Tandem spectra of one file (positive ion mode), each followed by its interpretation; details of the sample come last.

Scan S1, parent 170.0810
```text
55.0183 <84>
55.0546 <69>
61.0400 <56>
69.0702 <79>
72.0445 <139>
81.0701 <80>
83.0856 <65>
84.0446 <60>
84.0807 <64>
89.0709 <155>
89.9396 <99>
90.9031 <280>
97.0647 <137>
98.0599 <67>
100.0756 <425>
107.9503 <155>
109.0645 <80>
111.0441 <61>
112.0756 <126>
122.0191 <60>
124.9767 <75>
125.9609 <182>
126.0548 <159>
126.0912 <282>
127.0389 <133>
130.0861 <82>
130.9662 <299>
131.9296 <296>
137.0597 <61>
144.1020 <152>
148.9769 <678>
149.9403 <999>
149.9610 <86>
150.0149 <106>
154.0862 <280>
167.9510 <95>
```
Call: Ion formula probably C8H12NO3+. A better scan would help confirm this. Much of the strong signal is not assigned to this ion. RT = 8 s

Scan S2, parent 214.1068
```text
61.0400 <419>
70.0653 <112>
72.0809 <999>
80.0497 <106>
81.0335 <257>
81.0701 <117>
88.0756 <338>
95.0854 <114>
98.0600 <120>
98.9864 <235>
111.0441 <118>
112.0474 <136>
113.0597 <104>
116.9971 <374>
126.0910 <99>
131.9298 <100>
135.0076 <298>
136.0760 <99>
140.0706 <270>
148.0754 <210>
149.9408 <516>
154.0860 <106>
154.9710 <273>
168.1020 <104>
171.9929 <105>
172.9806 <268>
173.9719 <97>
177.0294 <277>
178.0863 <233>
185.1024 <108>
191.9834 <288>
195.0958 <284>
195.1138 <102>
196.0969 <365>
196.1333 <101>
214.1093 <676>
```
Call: Losses from the precursor: H2O to 196.0969, 2 H2O to 178.0863, CH2O2 to 168.1020, C2H4O2 to 154.0860. Low-mass fragments fit 140.0706 C7H10NO2+, 136.0760 C8H10NO+, 113.0597 C6H9O2+, 111.0441 C6H7O2+, 98.0600 C5H8NO+, 95.0854 C7H11+, 88.0756 C4H10NO+, 81.0701 C6H9+, 81.0335 C5H5O+, 80.0497 C5H6N+, 72.0809 C4H10N+, 70.0653 C4H8N+. RT = 8 s

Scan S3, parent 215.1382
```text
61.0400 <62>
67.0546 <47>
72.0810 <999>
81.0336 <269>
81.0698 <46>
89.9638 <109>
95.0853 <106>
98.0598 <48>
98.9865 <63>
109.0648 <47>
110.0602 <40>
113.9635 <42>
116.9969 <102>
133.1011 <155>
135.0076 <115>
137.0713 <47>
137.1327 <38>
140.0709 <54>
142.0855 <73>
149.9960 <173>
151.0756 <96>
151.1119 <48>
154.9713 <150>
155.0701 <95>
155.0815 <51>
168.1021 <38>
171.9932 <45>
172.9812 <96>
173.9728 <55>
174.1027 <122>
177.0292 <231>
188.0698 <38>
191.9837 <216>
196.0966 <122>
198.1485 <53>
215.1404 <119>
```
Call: Ion formula probably C10H19N2O3+. A better scan would help confirm this. RT = 9 s

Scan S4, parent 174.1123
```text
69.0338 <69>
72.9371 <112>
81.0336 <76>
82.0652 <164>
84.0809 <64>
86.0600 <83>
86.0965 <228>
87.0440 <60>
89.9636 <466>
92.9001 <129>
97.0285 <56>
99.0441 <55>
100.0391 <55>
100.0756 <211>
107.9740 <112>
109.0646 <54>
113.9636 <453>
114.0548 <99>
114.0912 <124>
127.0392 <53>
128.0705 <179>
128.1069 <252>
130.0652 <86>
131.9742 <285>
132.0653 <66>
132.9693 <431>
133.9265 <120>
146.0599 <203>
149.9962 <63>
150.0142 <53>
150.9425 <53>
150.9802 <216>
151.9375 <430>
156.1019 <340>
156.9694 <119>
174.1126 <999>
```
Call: Likely formula C8H15NO3 ([M+H]+, ion C8H16NO3+). Much of the strong signal is not assigned to this ion. RT = 10 s

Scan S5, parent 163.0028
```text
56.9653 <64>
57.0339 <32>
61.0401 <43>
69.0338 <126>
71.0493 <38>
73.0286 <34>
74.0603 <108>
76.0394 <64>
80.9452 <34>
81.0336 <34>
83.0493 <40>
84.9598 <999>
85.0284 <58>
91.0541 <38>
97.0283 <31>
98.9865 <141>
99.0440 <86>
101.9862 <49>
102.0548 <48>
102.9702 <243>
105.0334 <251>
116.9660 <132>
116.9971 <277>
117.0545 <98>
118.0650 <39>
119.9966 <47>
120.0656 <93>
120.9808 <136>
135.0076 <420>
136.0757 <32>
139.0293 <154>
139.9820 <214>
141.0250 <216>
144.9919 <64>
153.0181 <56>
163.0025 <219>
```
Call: Likely calcium adduct ion: CaC3H6N3ONa+. RT = 10 s

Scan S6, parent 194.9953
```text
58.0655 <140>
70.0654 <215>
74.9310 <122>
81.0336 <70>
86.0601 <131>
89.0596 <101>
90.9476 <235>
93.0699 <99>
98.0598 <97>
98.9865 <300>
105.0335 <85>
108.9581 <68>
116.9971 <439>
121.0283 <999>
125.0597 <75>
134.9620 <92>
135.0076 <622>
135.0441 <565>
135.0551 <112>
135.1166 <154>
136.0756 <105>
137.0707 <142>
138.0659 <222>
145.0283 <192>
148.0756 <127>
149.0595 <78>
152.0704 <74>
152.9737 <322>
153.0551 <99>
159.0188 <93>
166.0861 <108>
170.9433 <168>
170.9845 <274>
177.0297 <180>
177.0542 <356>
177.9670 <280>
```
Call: Likely calcium adduct ion: CaC2H8N4O2Cl+. RT = 11 s

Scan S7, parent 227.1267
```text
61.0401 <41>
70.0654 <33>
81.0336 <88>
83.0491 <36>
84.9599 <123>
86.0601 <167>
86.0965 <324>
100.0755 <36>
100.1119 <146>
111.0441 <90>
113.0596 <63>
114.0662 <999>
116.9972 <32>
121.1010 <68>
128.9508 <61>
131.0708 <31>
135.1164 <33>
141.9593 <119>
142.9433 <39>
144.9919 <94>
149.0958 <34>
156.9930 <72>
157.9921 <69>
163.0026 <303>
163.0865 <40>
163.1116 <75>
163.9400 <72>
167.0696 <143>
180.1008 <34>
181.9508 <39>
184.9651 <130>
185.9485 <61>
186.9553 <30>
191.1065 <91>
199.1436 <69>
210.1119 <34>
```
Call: The ion at 114.0662 would be the monomer if this is a proton-bound dimer. Low-mass fragments fit 163.1116 C11H15O+, 121.1010 C9H13+, 114.0662 C4H8N3O+, 113.0596 C6H9O2+, 111.0441 C6H7O2+, 86.0965 C5H12N+, 81.0336 C5H5O+. Commonly read as 86.0965 (leucine or isoleucine immonium), though other structures fit. RT = 12 s

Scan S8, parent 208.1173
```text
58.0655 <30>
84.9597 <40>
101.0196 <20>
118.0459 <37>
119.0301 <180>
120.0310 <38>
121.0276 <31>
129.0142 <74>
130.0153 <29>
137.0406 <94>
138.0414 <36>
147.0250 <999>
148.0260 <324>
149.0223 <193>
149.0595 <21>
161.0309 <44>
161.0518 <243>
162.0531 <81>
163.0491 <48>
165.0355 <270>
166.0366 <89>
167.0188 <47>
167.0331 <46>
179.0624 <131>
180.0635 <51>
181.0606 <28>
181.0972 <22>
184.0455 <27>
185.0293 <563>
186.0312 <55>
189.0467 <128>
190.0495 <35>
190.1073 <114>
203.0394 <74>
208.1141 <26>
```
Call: Composition C8H18NO5+; not identified further. A better scan would help confirm this. Much of the strong signal is not assigned to this ion. RT = 13 s

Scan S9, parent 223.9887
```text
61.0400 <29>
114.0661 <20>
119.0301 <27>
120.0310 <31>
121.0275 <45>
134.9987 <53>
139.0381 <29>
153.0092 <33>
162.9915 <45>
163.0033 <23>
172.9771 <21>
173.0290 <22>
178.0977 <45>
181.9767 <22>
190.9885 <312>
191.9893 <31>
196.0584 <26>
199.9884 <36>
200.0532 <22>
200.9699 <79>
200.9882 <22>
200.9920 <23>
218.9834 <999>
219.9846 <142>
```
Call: Likely metal adduct ion. RT = 14 s

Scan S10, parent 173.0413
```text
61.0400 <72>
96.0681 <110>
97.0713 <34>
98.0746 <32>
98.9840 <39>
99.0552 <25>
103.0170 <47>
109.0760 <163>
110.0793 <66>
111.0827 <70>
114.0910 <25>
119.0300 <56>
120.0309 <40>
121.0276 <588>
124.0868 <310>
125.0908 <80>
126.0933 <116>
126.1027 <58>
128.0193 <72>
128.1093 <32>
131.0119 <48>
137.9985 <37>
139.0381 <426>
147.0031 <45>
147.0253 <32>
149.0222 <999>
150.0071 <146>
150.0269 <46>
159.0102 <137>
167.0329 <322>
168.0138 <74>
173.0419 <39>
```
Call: Not annotated. RT = 14 s

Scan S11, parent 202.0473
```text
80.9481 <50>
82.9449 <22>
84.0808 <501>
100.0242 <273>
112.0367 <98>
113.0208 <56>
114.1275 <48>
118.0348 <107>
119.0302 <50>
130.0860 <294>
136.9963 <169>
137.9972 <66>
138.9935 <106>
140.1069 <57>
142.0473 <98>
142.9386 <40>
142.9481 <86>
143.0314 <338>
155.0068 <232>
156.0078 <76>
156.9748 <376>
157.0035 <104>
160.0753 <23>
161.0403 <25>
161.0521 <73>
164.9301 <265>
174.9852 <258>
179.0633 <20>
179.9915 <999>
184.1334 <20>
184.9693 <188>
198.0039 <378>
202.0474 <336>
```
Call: Composition C9H9NNaO3+; not identified further. This ion alone may not settle the call. Much of the strong signal is not assigned to this ion. RT = 14 s

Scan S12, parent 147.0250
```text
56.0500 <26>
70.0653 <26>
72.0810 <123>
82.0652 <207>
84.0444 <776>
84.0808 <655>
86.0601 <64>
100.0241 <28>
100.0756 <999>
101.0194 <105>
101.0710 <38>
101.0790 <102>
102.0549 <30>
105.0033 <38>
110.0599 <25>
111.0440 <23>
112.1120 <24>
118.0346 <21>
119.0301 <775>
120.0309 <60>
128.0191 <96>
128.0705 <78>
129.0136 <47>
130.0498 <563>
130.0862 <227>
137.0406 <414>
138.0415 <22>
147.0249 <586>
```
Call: Losses from the precursor: CO to 119.0301, CH2O2 to 101.0194. RT = 14 s

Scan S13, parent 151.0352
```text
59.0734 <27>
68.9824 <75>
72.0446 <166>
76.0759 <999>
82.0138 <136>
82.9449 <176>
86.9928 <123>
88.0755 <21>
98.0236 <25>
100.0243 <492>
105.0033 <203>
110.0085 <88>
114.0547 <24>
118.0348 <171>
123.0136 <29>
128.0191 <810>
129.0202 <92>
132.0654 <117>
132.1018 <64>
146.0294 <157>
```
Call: Likely magnesium adduct ion: MgC5H7N2O2+. A better scan would help confirm this. RT = 15 s

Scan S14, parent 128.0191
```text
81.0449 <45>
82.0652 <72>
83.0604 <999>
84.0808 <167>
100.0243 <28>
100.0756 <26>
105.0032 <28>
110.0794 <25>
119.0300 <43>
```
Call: Unknown. RT = 15 s

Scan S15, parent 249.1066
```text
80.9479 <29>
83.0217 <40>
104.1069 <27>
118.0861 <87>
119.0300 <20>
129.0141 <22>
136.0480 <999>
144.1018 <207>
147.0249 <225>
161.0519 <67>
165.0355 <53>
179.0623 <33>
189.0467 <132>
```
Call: Ion formula probably C8H14N6NaO2+. RT = 16 s.
Annotated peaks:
136.0480 C4H7N3NaO+
118.0861 C5H12NO2+

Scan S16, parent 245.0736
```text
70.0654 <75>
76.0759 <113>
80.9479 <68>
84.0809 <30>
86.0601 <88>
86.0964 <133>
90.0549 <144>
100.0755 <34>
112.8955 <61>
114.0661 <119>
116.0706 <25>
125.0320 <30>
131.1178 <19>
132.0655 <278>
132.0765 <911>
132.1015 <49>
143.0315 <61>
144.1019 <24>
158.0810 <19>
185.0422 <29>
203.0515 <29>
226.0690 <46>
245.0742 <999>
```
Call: Ion formula probably C7H14N2NaO6+. This ion alone may not settle the call. RT = 17 s

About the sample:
Source: Homo sapiens
Mass spectrometer: Q Exactive
Run details: method: C18 RP-UHPLC, positive mode, Q Exactive; clinical group: type 1 diabetes, overweight; material: urine
Dataset: IIN - Seed Urine Data
